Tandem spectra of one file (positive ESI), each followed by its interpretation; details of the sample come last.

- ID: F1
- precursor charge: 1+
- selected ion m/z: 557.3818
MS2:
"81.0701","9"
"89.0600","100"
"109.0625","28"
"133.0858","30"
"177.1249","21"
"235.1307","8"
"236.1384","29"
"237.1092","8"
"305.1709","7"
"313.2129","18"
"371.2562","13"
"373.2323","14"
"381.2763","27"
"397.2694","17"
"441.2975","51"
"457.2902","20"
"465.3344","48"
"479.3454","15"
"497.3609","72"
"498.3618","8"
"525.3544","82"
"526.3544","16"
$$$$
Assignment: Small ions: 89.0600 C4H9O2+, 81.0701 C6H9+. Retention 401 s.

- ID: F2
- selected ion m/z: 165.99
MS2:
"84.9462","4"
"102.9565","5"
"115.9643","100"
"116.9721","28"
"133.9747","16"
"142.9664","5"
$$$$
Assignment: Likely inorganic or metal-containing ion. Retention 394 s.

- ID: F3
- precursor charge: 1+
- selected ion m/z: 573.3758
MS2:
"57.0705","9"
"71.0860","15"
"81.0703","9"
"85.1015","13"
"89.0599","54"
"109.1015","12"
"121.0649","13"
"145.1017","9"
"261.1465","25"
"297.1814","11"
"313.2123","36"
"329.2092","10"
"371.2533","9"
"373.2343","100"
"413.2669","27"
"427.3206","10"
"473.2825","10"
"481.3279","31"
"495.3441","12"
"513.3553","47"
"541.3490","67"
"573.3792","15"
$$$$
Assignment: Small ions: 145.1017 C11H13+, 121.0649 C8H9O+, 109.1015 C8H13+, 89.0599 C4H9O2+, 85.1015 C6H13+, 81.0703 C6H9+, 71.0860 C5H11+, 57.0705 C4H9+. Retention 389 s.

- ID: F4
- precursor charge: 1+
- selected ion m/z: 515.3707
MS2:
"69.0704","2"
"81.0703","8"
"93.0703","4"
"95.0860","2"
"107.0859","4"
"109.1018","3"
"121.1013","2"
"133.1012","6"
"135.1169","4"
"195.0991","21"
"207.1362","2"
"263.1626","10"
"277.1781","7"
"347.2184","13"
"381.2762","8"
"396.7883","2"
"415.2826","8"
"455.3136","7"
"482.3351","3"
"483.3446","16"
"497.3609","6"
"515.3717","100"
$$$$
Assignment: Small ions: 109.1018 C8H13+, 107.0859 C8H11+, 95.0860 C7H11+, 93.0703 C7H9+, 81.0703 C6H9+, 69.0704 C5H9+. Retention 389 s.

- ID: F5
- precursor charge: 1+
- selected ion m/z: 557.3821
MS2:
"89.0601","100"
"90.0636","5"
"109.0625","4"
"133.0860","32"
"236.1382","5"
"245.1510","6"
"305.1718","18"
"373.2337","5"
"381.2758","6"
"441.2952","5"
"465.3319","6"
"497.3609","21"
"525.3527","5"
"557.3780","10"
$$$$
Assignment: Small ions: 89.0601 C4H9O2+. Retention 398 s.

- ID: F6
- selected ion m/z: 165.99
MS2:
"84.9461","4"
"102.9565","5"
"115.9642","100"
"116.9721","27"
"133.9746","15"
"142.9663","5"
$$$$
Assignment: Likely inorganic or metal-containing ion. Retention 400 s.

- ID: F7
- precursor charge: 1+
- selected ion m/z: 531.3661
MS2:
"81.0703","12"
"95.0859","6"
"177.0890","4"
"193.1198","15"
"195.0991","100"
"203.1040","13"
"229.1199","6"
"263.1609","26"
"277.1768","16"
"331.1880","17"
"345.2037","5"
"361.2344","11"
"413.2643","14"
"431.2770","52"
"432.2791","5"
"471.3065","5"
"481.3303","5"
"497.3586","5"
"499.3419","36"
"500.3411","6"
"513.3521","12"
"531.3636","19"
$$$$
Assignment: Small ions: 95.0859 C7H11+, 81.0703 C6H9+. Retention 392 s.

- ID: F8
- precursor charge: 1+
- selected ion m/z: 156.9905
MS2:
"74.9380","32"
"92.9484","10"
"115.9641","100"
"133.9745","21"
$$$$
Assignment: Likely inorganic or metal-containing ion. Retention 389 s.

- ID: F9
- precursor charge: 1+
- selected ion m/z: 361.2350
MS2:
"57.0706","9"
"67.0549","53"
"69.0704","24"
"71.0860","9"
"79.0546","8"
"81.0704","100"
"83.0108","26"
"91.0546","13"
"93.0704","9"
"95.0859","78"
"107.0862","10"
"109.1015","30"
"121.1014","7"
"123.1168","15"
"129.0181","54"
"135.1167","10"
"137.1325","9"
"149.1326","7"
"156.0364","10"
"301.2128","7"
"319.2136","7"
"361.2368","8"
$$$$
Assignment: Small ions: 149.1326 C11H17+, 137.1325 C10H17+, 123.1168 C9H15+, 109.1015 C8H13+, 107.0862 C8H11+, 95.0859 C7H11+, 93.0704 C7H9+, 91.0546 C7H7+, 81.0704 C6H9+, 79.0546 C6H7+, 71.0860 C5H11+, 69.0704 C5H9+, 67.0549 C5H7+, 57.0706 C4H9+. Retention 395 s.

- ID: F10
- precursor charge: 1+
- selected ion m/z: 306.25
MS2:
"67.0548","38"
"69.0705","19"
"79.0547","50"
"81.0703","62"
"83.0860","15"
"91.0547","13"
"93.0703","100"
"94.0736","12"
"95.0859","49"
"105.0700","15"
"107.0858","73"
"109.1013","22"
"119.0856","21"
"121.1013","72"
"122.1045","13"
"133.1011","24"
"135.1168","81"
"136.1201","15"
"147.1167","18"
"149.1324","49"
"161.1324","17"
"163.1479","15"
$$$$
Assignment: Small ions: 109.1013 C8H13+, 105.0700 C8H9+, 95.0859 C7H11+, 93.0703 C7H9+, 91.0547 C7H7+, 83.0860 C6H11+, 81.0703 C6H9+, 79.0547 C6H7+, 69.0705 C5H9+, 67.0548 C5H7+. Retention 401 s.

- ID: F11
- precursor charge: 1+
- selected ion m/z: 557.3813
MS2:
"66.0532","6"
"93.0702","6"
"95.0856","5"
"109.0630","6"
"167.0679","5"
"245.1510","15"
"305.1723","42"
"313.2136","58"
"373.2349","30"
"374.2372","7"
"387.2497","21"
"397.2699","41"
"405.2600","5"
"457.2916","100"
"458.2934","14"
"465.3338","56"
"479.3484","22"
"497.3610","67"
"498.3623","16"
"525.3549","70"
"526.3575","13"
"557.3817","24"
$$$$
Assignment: Small ions: 93.0702 C7H9+. Retention 391 s.

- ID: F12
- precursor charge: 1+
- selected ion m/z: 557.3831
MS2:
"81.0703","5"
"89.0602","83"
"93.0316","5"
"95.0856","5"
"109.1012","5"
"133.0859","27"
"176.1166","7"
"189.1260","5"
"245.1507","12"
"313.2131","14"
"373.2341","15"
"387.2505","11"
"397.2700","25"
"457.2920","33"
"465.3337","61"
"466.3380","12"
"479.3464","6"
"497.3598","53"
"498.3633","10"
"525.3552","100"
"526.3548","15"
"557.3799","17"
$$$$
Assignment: Small ions: 89.0602 C4H9O2+, 81.0703 C6H9+. Retention 394 s.

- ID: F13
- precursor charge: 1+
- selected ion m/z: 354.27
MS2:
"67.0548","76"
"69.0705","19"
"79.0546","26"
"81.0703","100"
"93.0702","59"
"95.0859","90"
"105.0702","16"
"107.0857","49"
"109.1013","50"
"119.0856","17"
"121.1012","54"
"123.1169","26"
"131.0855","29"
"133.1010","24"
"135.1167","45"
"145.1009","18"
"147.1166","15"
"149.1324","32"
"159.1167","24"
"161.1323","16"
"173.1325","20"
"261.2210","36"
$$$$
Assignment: Tentatively the lipid MG 18:3 (C21H36O4, [M+H]+). The selected precursor is its M+1 isotope peak. Retention 395 s.

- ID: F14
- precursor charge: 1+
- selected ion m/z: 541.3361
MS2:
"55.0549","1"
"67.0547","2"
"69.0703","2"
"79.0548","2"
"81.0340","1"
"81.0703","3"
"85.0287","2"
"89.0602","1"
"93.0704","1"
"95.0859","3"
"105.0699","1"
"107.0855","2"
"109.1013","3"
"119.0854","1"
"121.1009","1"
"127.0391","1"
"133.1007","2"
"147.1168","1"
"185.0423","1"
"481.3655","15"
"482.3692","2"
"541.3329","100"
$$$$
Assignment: Small ions: 147.1168 C11H15+, 127.0391 C6H7O3+, 119.0854 C9H11+, 109.1013 C8H13+, 107.0855 C8H11+, 105.0699 C8H9+, 95.0859 C7H11+, 93.0704 C7H9+, 89.0602 C4H9O2+, 85.0287 C4H5O2+, 81.0703 C6H9+, 81.0340 C5H5O+, 79.0548 C6H7+, 69.0703 C5H9+, 67.0547 C5H7+, 55.0549 C4H7+. Retention 400 s.

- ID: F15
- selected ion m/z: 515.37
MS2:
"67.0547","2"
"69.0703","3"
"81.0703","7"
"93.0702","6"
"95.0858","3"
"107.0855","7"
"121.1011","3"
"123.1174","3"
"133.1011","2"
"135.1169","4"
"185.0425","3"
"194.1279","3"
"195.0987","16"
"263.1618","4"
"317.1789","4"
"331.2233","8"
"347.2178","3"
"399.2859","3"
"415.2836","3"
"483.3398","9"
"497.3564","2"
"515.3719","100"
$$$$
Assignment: Small ions: 123.1174 C9H15+, 107.0855 C8H11+, 95.0858 C7H11+, 93.0702 C7H9+, 81.0703 C6H9+, 69.0703 C5H9+, 67.0547 C5H7+. Retention 393 s.

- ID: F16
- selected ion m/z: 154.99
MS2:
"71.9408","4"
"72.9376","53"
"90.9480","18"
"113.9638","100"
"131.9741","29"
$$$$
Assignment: Likely inorganic or metal-containing ion. Retention 389 s.

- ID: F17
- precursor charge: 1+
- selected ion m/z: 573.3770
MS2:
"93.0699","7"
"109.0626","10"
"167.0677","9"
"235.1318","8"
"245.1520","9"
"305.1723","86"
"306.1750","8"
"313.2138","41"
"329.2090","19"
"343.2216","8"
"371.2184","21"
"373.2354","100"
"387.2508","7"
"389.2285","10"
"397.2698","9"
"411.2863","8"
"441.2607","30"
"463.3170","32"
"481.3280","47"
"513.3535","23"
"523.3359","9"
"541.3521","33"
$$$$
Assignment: Small ions: 93.0699 C7H9+. Retention 396 s.

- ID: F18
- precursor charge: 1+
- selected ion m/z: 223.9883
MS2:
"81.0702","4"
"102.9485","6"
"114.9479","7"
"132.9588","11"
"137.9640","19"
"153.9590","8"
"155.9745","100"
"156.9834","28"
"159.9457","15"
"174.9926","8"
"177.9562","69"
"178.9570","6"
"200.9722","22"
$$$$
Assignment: Likely inorganic or metal-containing ion. Retention 390 s.

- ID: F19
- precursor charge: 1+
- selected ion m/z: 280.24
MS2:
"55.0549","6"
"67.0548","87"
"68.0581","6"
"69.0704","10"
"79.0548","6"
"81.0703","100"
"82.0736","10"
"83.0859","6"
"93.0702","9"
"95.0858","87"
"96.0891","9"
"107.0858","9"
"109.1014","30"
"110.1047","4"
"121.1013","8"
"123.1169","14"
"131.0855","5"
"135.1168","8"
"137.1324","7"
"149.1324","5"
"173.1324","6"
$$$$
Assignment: Small ions: 137.1324 C10H17+, 123.1169 C9H15+, 109.1014 C8H13+, 107.0858 C8H11+, 95.0858 C7H11+, 93.0702 C7H9+, 83.0859 C6H11+, 81.0703 C6H9+, 79.0548 C6H7+, 69.0704 C5H9+, 67.0548 C5H7+, 55.0549 C4H7+. Retention 395 s.

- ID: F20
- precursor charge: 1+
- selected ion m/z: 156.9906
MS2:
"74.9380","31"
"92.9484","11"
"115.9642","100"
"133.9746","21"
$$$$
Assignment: Likely inorganic or metal-containing ion. Retention 394 s.

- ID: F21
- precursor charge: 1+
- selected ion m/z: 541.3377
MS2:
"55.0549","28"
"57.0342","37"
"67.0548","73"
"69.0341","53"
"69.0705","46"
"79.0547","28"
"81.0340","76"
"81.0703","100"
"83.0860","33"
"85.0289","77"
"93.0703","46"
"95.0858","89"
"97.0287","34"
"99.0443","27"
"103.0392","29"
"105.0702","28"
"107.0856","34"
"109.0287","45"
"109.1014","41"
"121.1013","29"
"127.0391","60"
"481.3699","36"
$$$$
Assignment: Small ions: 127.0391 C6H7O3+, 109.1014 C8H13+, 109.0287 C6H5O2+, 107.0856 C8H11+, 105.0702 C8H9+, 103.0392 C4H7O3+, 99.0443 C5H7O2+, 97.0287 C5H5O2+, 95.0858 C7H11+, 93.0703 C7H9+, 85.0289 C4H5O2+, 83.0860 C6H11+, 81.0703 C6H9+, 81.0340 C5H5O+, 79.0547 C6H7+, 69.0705 C5H9+, 69.0341 C4H5O+, 67.0548 C5H7+, 57.0342 C3H5O+, 55.0549 C4H7+. Retention 396 s.

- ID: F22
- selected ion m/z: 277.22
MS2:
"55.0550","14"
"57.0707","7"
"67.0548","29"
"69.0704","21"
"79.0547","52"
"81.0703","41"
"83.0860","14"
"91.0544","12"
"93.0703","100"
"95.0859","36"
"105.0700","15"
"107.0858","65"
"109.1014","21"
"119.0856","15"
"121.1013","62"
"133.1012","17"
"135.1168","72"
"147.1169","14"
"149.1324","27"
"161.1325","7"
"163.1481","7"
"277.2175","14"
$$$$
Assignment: Small ions: 69.0704 C5H9+, 67.0548 C5H7+, 55.0550 C4H7+. Retention 399 s.

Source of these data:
Sample origin: Euphorbiaceae
Acquired on: Q-Exactive Plus
Preparation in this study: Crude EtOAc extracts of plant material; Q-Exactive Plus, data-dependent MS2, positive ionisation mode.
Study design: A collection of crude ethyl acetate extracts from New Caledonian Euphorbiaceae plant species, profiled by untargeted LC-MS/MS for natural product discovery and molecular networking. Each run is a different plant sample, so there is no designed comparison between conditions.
Material: plant crude extract
Method: Q-Exactive Plus, ddMS2, positive mode
Setting: New Caledonia
Extract: ethyl acetate
Dataset: New Caledonian Euphorbiaceae part1
Keywords: euphorbiaceae, new-caledonia
